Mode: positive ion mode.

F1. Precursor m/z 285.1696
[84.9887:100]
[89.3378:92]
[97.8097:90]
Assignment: Tentative composition C15H25O5+. Another ion of the same compound would help confirm this. Some main peaks are unassigned, so the spectrum may be mixed. Retention time: 1740 s. CE 30.

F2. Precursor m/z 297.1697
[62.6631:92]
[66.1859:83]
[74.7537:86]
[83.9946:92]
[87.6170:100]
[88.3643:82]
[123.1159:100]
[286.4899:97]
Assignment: Tentative composition C16H25O5+. A better scan would help confirm this. Some main peaks are unassigned, so the spectrum may be mixed. The spectrum may be mixed. Retention time: 1740 s. CE 30.

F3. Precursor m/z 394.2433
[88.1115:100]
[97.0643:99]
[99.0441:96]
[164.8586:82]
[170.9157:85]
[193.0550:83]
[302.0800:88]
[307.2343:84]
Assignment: Tentative composition C18H36NO8+. Another ion of the same compound would help confirm this. Retention time: 1740 s. CE 30.
Peak formulas, by exact mass: 99.0441 C5H7O2+; 97.0643 C6H9O+; 88.1115 C5H14N+

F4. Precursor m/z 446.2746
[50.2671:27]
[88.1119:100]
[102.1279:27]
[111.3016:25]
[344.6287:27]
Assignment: Tentative composition C22H40NO8+. A better scan would help confirm this. The spectrum may be mixed. Retention time: 1739 s. CE 30.
Peak formulas, by exact mass: 102.1279 C6H16N+; 88.1119 C5H14N+

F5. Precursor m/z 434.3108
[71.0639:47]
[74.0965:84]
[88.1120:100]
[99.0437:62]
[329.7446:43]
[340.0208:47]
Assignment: Tentative composition C22H44NO7+. The spectrum may be mixed. Retention time: 1740 s. CE 30.
Peak formulas, by exact mass: 99.0437 C5H7O2+; 88.1120 C5H14N+; 74.0965 C4H12N+

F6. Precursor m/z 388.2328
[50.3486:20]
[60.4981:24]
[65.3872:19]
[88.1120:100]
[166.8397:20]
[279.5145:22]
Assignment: Tentative composition C19H34NO7+. A better scan would help confirm this. Some main peaks are unassigned, so the spectrum may be mixed. The spectrum may be mixed. Retention time: 1739 s. CE 30.

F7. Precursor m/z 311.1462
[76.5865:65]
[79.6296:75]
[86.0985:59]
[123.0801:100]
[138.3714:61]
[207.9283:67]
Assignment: Ion formula C14H24NaO6+; adduct and structure open. Another ion of the same compound would help confirm this. Some main peaks are unassigned, so the spectrum may be mixed. The spectrum may be mixed. Retention time: 1740 s. CE 30.

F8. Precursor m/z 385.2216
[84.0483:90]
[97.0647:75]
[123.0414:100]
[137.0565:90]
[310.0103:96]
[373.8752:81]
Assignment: Tentative composition C20H33O7+. Another ion of the same compound would help confirm this. Some main peaks are unassigned, so the spectrum may be mixed. The spectrum may be mixed. Retention time: 1740 s. CE 30.

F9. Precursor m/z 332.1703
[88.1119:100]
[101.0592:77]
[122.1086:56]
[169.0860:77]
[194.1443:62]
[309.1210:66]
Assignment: Tentative composition C15H26NO7+. A better scan would help confirm this. The spectrum may be mixed. Retention time: 1740 s. CE 30.
Peak formulas, by exact mass: 169.0860 C9H13O3+; 101.0592 C5H9O2+; 88.1119 C5H14N+

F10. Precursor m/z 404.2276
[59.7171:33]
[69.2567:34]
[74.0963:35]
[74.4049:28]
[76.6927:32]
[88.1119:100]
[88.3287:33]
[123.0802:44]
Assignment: Tentative composition C19H34NO8+. A better scan would help confirm this. The spectrum may be mixed. Retention time: 1740 s. CE 30.
Peak formulas, by exact mass: 123.0802 C8H11O+; 88.1119 C5H14N+; 74.0963 C4H12N+

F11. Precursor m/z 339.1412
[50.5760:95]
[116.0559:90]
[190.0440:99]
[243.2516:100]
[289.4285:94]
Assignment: Ion formula C15H24NaO7+; adduct and structure open. Another ion of the same compound would help confirm this. Some main peaks are unassigned, so the spectrum may be mixed. The spectrum may be mixed. Retention time: 1740 s. CE 30.

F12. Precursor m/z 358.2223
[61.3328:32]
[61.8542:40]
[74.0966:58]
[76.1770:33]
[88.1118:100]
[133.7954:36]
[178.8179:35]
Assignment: Tentative composition C18H32NO6+. A better scan would help confirm this. Some main peaks are unassigned, so the spectrum may be mixed. The spectrum may be mixed. Retention time: 1740 s. CE 30.

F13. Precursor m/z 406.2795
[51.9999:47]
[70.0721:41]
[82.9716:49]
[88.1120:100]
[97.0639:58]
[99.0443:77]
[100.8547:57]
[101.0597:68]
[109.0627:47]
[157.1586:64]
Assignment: Tentative composition C20H40NO7+. A better scan would help confirm this. The spectrum may be mixed. Retention time: 1740 s. CE 30.
Peak formulas, by exact mass: 157.1586 C10H21O+; 101.0597 C5H9O2+; 99.0443 C5H7O2+; 97.0639 C6H9O+; 88.1120 C5H14N+

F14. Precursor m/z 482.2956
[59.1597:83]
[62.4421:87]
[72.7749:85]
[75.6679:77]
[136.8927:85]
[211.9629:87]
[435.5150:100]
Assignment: Tentative composition C22H44NO10+. Another ion of the same compound would help confirm this. Some main peaks are unassigned, so the spectrum may be mixed. Retention time: 1740 s. CE 30.

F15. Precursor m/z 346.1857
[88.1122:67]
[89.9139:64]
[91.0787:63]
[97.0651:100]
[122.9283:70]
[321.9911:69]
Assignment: Tentative composition C16H28NO7+. A better scan would help confirm this. Some main peaks are unassigned, so the spectrum may be mixed. The spectrum may be mixed. Retention time: 1740 s. CE 30.

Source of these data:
Species: Caenorhabditis elegans
Acquired on: Thermo Orbitrap ID-X Tribrid
Sample: genotype: osm-8(dr170) ptr-23(dr180) double mutant; medium: NGM plates with OP50, 51 mM NaCl; time: day 1 adult; material: whole worms (day 1 adults); method: positive mode lipidomics, C18; chromatography: Reversed phase; Thermo Accucore Vanquish C18+ UHPLC (100 x 2.1mm, 1.5um)
Dataset: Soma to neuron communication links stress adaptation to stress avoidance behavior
